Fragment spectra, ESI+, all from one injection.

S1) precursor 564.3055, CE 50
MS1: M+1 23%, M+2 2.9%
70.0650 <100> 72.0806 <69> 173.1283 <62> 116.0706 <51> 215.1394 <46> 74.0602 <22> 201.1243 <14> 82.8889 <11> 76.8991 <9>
Ranked ion formulas (unconfirmed): C32H42N3O6+ 0.14. By mass alone: 173.1283 C8H17N2O2+, 116.0706 C5H10NO2+, 74.0602 C3H8NO+, 72.0806 C4H10N+, 70.0650 C4H8N+. Possible markers: 70.0650 (proline immonium). It comes off at 364 s.

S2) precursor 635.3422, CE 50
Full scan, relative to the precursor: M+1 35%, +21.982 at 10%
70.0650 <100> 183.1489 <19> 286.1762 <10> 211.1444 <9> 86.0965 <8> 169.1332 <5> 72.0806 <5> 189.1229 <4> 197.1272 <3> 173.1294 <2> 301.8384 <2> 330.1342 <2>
By mass alone: 86.0965 C5H12N+, 70.0650 C4H8N+. Possible markers: 70.0650 (proline immonium). It comes off at 364 s.

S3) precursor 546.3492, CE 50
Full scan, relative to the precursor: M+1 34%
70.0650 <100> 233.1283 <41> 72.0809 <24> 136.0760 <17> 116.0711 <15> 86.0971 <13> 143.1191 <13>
By mass alone: 136.0760 C8H10NO+, 72.0809 C4H10N+, 70.0650 C4H8N+. Possible markers: 136.0760 (tyrosine immonium), 70.0650 (proline immonium). It comes off at 364 s.

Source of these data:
Organism or sample type: Escherichia coli
Mass spectrometer: Thermo Orbitrap Exploris 240
Sample metadata: strain: clinical isolate; time: 0 h; material: culture supernatant; treatment: untreated growth control
Project: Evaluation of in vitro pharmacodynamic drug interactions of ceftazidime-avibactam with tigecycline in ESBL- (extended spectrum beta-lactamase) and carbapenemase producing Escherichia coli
